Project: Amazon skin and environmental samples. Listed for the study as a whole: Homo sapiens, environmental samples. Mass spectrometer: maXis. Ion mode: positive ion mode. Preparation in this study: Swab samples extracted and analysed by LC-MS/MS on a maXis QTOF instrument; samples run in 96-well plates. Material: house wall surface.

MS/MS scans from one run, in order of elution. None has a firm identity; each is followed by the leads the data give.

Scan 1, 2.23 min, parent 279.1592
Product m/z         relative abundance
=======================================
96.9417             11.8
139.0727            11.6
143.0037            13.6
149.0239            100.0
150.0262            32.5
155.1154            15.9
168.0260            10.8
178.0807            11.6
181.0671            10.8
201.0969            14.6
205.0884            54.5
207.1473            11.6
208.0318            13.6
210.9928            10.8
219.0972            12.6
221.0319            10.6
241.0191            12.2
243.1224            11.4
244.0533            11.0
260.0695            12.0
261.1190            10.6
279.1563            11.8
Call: Tentatively Dibutyl phthalate, CCCCOC(=O)c1ccccc1C(=O)OCCCC or a related isomer (C16H22O4, [M+H]+). Much of the strong signal is not assigned to this ion.

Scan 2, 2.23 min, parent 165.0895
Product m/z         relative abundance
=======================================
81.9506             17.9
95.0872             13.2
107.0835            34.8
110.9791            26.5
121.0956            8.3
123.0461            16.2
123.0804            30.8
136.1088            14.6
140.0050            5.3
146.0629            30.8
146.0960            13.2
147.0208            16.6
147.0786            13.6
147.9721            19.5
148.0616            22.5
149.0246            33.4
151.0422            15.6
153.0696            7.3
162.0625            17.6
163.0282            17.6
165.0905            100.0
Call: Precursor loses NH3 to 148.0616, H2O to 147.0786.

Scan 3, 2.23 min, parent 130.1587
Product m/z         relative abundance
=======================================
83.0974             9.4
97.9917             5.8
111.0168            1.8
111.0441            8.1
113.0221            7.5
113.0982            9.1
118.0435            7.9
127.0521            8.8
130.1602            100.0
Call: Ion formula probably C8H20N+. A better scan would help confirm this.

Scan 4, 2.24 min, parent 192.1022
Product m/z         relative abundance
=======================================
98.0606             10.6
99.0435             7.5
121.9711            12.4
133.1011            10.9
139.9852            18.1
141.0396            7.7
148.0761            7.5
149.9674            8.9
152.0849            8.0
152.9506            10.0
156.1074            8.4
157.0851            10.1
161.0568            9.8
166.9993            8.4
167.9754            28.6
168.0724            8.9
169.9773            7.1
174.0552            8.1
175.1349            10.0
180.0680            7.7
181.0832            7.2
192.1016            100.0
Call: Ion formula probably C11H14NO2+.

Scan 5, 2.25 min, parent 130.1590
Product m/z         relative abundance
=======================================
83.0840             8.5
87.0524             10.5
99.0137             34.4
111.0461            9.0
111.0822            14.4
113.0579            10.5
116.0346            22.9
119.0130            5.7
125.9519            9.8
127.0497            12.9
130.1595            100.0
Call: Ion formula probably C8H20N+.

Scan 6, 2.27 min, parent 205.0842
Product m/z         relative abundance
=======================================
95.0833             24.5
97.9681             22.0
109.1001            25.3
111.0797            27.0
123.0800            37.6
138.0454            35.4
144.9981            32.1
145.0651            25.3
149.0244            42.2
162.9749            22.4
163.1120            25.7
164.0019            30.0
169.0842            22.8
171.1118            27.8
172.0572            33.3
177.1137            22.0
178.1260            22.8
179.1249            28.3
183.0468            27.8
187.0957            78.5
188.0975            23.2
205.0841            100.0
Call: Ion formula probably C10H14NaO3+. A better scan would help confirm this. Much of the strong signal is not assigned to this ion.

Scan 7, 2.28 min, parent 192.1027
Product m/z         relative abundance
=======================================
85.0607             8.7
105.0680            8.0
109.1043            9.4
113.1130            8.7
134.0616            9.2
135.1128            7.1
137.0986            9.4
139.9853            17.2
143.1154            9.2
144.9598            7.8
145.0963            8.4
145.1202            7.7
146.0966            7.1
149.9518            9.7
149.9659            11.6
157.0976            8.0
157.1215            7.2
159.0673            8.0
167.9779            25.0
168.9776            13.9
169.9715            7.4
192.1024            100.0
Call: Ion formula probably C11H14NO2+.

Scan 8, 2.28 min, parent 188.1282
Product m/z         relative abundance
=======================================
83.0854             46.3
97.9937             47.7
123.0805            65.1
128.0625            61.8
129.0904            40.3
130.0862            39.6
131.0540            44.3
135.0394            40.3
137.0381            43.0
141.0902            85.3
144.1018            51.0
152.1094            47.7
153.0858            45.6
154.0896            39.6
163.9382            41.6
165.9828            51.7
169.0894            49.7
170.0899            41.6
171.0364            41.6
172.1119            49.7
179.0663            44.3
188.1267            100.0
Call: Likely formula C9H17NO3 ([M+H]+, ion C9H18NO3+). Much of the strong signal is not assigned to this ion.

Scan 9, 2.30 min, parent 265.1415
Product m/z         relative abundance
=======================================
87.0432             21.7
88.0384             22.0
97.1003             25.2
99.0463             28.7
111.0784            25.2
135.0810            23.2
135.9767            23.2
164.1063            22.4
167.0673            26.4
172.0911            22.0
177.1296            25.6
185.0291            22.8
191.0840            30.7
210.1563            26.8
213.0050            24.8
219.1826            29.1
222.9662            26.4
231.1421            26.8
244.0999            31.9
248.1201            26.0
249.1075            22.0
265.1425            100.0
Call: Ion formula probably C13H22NaO4+. Another ion of the same compound would help confirm this. Much of the strong signal is not assigned to this ion.

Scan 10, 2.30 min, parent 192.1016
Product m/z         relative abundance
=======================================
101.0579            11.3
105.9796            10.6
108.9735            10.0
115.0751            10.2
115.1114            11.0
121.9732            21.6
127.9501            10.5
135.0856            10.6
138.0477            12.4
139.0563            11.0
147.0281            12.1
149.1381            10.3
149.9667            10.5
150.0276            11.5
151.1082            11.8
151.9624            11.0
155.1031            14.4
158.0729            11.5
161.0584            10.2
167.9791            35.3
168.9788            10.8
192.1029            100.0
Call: Ion formula probably C11H14NO2+. Much of the strong signal is not assigned to this ion.

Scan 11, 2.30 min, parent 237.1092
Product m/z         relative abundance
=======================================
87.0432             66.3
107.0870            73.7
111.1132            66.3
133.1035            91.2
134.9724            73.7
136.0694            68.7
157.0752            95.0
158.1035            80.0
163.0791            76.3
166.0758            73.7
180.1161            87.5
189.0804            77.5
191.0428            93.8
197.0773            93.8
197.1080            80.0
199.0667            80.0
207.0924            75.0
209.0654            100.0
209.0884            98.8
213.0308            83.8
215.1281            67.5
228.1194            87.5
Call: Ion formula probably C11H18NaO4+. Another ion of the same compound would help confirm this. Much of the strong signal is not assigned to this ion.

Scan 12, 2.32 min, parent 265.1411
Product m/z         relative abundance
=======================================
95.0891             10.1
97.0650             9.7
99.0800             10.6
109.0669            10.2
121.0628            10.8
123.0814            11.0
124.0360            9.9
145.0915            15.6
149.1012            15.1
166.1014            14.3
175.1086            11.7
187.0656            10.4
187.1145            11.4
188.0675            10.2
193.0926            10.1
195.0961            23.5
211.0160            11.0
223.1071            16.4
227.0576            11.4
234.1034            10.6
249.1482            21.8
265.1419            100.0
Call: Ion formula probably C13H22NaO4+. Another ion of the same compound would help confirm this.

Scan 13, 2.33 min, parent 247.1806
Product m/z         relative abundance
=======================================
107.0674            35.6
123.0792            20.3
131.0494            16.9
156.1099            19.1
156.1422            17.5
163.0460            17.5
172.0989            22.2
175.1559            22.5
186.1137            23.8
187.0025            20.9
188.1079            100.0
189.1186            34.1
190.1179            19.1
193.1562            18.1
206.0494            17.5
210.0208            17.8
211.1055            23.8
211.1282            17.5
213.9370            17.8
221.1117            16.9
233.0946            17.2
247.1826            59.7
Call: Precursor loses C3H9N to 188.1079.

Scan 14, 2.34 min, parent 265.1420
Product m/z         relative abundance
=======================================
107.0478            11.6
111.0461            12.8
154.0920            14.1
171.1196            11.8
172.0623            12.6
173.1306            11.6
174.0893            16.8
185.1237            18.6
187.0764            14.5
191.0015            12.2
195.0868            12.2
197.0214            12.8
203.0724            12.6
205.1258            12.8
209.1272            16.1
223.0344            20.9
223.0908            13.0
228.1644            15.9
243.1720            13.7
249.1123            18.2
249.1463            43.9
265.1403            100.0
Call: No annotation.

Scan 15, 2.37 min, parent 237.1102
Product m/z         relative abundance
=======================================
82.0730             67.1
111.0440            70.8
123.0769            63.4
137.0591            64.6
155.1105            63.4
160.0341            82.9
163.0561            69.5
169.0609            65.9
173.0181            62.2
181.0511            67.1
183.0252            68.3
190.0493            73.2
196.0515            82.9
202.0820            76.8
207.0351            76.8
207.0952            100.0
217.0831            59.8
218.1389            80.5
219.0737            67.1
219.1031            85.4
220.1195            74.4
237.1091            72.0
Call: Ion formula probably C11H18NaO4+. Another ion of the same compound would help confirm this. Much of the strong signal is not assigned to this ion.

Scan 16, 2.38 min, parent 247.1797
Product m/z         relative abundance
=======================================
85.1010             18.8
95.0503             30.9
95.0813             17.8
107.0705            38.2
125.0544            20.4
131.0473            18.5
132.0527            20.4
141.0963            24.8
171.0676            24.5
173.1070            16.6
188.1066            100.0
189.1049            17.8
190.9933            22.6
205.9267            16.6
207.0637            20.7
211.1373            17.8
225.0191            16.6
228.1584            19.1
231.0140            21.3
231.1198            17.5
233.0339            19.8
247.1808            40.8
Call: Precursor loses C3H9N to 188.1066. Small ions: 173.1070 C11H13N2+, 85.1010 C6H13+.

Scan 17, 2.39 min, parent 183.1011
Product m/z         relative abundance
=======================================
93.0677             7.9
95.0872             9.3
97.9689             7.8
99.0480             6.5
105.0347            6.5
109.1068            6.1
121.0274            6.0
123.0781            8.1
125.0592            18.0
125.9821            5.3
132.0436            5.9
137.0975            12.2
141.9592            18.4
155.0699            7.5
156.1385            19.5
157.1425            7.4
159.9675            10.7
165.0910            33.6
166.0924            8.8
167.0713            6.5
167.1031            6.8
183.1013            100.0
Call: Ion formula C10H15O3+; adduct and structure open.

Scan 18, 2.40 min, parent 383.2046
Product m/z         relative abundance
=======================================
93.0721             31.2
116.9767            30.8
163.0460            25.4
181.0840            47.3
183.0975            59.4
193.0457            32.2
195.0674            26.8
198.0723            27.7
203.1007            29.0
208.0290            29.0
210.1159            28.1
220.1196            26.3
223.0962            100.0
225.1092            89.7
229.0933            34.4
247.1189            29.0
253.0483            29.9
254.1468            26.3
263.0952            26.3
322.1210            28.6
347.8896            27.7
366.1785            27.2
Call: Precursor loses NH3 to 366.1785.

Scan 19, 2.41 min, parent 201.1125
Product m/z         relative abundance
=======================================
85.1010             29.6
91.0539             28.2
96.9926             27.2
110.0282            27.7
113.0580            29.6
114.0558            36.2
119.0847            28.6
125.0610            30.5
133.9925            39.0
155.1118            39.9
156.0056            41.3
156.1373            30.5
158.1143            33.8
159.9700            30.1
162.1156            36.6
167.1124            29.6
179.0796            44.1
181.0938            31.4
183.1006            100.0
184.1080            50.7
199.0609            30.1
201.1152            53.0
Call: Precursor loses H2O to 183.1006. Small ions: 85.1010 C6H13+.

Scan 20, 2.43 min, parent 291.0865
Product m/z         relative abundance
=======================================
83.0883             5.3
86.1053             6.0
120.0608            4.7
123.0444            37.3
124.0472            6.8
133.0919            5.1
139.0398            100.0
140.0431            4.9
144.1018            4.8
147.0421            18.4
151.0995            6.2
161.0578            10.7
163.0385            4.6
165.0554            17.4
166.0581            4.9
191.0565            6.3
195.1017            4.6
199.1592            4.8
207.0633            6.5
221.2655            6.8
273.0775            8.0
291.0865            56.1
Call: Ion formula C15H15O6+; adduct and structure open. A better scan would help confirm this. Confidence 0.96.
Annotated peaks: m/z 291.0865 C15H15O6+ precursor; m/z 273.0775 C15H13O5+; m/z 165.0554 C9H9O3+; m/z 163.0385 C9H7O3+; m/z 139.0398 C7H7O3+; m/z 123.0444 C7H7O2+
Structure candidates for C15H14O6 [M+H]+, most likely first: epicatechin, Oc1cc(O)c2c(c1)OC(c1ccc(O)c(O)c1)C(O)C2 21%; 2-(2,3-dihydroxyphenyl)-3,4-dihydro-2H-chromene-3,5,7-triol, Oc1cc(O)c2c(c1)OC(c1cccc(O)c1O)C(O)C2 9%; 3`,4,4`,5,7-Pentahydroxyflavan, Oc1cc(O)c2c(c1)OC(c1ccc(O)c(O)c1)CC2O 4%; none of these 66%

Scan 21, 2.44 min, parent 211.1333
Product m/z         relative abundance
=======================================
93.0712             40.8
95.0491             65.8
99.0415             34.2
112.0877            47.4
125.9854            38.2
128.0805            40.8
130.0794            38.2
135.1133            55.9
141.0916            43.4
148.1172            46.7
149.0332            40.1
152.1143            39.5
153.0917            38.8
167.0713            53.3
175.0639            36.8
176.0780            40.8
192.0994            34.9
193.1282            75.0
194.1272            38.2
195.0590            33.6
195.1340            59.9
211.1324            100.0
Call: Ion formula probably C12H19O3+. Much of the strong signal is not assigned to this ion.

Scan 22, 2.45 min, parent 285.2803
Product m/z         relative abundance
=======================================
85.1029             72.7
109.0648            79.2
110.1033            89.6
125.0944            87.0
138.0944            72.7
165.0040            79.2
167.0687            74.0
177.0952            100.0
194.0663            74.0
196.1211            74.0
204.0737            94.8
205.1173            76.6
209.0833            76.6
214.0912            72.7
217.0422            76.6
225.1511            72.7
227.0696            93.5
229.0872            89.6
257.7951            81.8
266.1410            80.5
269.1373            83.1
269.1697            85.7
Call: Ion formula probably C18H37O2+. A better scan would help confirm this. Much of the strong signal is not assigned to this ion.
